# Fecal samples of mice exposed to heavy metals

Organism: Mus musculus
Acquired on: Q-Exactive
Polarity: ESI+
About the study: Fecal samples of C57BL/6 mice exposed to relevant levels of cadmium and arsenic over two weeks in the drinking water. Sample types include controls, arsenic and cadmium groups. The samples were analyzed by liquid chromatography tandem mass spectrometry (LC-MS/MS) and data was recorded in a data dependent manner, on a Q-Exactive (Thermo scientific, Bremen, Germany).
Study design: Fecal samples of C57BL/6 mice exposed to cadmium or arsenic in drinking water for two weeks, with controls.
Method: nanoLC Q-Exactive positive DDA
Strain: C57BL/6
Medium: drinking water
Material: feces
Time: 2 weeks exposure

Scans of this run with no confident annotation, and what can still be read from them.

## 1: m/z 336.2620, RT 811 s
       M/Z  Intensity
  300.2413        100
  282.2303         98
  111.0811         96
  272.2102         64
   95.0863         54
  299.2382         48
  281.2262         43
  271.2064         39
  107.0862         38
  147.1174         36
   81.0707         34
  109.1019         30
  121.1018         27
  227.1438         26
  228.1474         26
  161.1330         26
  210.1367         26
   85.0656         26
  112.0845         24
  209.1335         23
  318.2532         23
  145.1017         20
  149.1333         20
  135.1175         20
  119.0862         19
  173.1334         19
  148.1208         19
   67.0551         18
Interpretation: Mass differences fit H2O to 318.2532, 2 H2O to 300.2413, 3 H2O to 282.2303. Low-mass fragments fit 135.1175 C10H15+, 121.1018 C9H13+, 119.0862 C9H11+, 111.0811 C7H11O+, 109.1019 C8H13+, 107.0862 C8H11+, 95.0863 C7H11+, 85.0656 C5H9O+, 81.0707 C6H9+, 67.0551 C5H7+. Formula: undetermined. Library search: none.

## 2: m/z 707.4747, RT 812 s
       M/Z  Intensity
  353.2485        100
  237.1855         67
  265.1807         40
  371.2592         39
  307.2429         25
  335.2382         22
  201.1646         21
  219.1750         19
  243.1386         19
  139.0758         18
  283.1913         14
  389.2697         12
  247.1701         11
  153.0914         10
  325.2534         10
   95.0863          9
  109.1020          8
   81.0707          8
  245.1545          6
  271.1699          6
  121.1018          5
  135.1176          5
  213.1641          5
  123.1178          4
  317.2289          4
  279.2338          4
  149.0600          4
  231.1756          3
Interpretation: Ion formula probably C40H67O10+. Estimated probability 0.63.
Fragment ions: 389.2697 = C24H37O4+; 371.2592 = C24H35O3+; 353.2485 = C24H33O2+; 335.2382 = C24H31O+; 325.2534 = C23H33O+; 317.2289 = C24H29+; 307.2429 = C23H31+; 283.1913 = C16H27O4+; 271.1699 = C18H23O2+; 265.1807 = C16H25O3+; 247.1701 = C16H23O2+; 245.1545 = C16H21O2+; 243.1386 = C16H19O2+; 237.1855 = C15H25O2+; 219.1750 = C15H23O+; 213.1641 = C16H21+; 201.1646 = C15H21+; 153.0914 = C9H13O2+; 139.0758 = C8H11O2+; 135.1176 = C10H15+; 123.1178 = C9H15+; 121.1018 = C9H13+; 109.1020 = C8H13+; 95.0863 = C7H11+; 81.0707 = C6H9+

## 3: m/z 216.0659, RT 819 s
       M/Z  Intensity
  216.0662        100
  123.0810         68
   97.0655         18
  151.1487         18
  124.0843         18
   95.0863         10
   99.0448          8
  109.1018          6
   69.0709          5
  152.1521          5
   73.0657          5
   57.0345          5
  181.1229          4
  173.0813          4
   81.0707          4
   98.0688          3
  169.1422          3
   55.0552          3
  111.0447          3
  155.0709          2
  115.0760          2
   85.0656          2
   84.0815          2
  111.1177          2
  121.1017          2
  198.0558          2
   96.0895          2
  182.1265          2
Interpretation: Low-mass fragments fit 81.0707 C6H9+, 73.0657 C4H9O+, 69.0709 C5H9+, 57.0345 C3H5O+. Formula: undetermined. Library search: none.

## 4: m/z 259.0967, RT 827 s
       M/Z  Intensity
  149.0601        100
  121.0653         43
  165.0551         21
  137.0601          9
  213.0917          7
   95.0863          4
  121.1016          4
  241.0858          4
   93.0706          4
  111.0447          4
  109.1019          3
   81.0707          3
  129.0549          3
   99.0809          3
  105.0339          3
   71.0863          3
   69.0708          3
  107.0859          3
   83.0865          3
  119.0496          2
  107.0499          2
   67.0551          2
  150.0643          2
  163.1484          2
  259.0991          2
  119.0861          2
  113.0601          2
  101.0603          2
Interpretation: [M+H]+ of C15H14O4; probably O-Desmethylangolensin, CC(C(=O)c1ccc(O)cc1O)c1ccc(O)cc1 or a near isomer. Estimated probability 0.75.
Fragment ions: 259.0991 = C15H15O4+ (precursor); 241.0858 = C15H13O3+ (loss of H2O); 213.0917 = C14H13O2+ (loss of CH2O2); 165.0551 = C9H9O3+ (loss of C6H6O); 149.0601 = C9H9O2+; 137.0601 = C8H9O2+; 121.0653 = C8H9O+; 95.0863 = C7H11+
Ranked candidates for C15H14O4 [M+H]+: 33% O-Desmethylangolensin, CC(C(=O)c1ccc(O)cc1O)c1ccc(O)cc1; 67% other

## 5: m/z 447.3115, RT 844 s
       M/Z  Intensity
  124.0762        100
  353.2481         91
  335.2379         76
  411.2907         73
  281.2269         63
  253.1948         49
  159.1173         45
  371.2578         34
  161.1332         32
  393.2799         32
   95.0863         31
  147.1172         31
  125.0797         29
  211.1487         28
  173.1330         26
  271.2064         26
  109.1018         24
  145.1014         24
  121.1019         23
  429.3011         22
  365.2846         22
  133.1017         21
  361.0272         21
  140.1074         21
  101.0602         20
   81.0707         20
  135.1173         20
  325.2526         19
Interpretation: Ion formula C27H43O5+; adduct and structure open. Class: Steroids and steroid derivatives. Estimated probability 1.00.
Fragment ions: 429.3011 = C27H41O4+ (loss of H2O); 411.2907 = C27H39O3+ (loss of 2 H2O); 393.2799 = C27H37O2+ (loss of 3 H2O); 365.2846 = C26H37O+ (loss of CH6O4); 353.2481 = C24H33O2+ (loss of C3H10O3); 335.2379 = C24H31O+; 325.2526 = C23H33O+; 281.2269 = C21H29+; 271.2064 = C19H27O+; 211.1487 = C16H19+; 173.1330 = C13H17+; 161.1332 = C12H17+; 159.1173 = C12H15+; 147.1172 = C11H15+; 145.1014 = C11H13+; 135.1173 = C10H15+; 133.1017 = C10H13+; 121.1019 = C9H13+; 109.1018 = C8H13+; 101.0602 = C5H9O2+; 95.0863 = C7H11+; 81.0707 = C6H9+

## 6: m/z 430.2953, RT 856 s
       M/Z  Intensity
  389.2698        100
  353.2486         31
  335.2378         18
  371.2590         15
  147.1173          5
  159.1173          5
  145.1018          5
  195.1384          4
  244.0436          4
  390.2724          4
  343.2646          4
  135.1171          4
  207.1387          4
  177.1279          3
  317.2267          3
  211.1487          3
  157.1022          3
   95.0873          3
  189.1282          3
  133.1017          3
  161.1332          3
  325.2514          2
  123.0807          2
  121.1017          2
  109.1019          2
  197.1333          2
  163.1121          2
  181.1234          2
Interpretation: Ion formula probably C26H40NO4+. This ion alone may not settle the call. Estimated probability 0.57.
Fragment ions: 389.2698 = C24H37O4+ (loss of C2H3N); 371.2590 = C24H35O3+ (loss of C2H5NO); 353.2486 = C24H33O2+ (loss of C2H7NO2); 335.2378 = C24H31O+ (loss of C2H9NO3); 195.1384 = C12H19O2+; 159.1173 = C12H15+; 147.1173 = C11H15+; 145.1018 = C11H13+

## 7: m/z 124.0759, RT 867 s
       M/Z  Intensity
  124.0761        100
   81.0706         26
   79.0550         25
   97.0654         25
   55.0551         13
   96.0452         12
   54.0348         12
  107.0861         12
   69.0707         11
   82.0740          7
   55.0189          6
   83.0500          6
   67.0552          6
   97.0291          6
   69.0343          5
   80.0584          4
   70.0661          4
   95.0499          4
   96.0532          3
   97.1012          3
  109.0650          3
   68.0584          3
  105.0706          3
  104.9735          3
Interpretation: Mass differences fit HCN to 97.0654, C2H4 to 96.0452, HNCO to 81.0706, CH3NO to 79.0550. Tentative formulas, best first: C7H10NO+ (76% of fragment height). If C7H10NO+: peaks explained: 97.0654 C6H9O+, 96.0452 C5H6NO+, 95.0499 C6H7O+, 83.0500 C5H7O+, 81.0706 C6H9+, 79.0550 C6H7+, 70.0661 C4H8N+, 69.0707 C5H9+, 69.0343 C4H5O+, 67.0552 C5H7+, 55.0551 C4H7+, 55.0189 C3H3O+, 54.0348 C3H4N+. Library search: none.

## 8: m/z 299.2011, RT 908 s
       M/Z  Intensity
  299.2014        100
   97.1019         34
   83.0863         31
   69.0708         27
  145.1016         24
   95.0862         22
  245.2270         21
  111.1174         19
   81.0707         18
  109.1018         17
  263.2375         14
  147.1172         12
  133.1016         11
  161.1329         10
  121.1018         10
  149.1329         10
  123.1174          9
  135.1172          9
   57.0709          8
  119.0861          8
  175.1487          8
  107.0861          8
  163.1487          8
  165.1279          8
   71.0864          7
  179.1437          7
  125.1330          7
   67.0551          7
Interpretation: Ion formula probably C20H27O2+. Estimated probability 0.70.
Fragment ions: 299.2014 = C20H27O2+ (precursor); 179.1437 = C12H19O+; 175.1487 = C13H19+; 165.1279 = C11H17O+; 163.1487 = C12H19+; 161.1329 = C12H17+; 149.1329 = C11H17+; 147.1172 = C11H15+; 145.1016 = C11H13+; 135.1172 = C10H15+; 133.1016 = C10H13+; 125.1330 = C9H17+; 123.1174 = C9H15+; 121.1018 = C9H13+; 119.0861 = C9H11+; 111.1174 = C8H15+; 109.1018 = C8H13+; 107.0861 = C8H11+; 97.1019 = C7H13+; 95.0862 = C7H11+; 83.0863 = C6H11+; 81.0707 = C6H9+; 71.0864 = C5H11+; 69.0708 = C5H9+; 67.0551 = C5H7+; 57.0709 = C4H9+
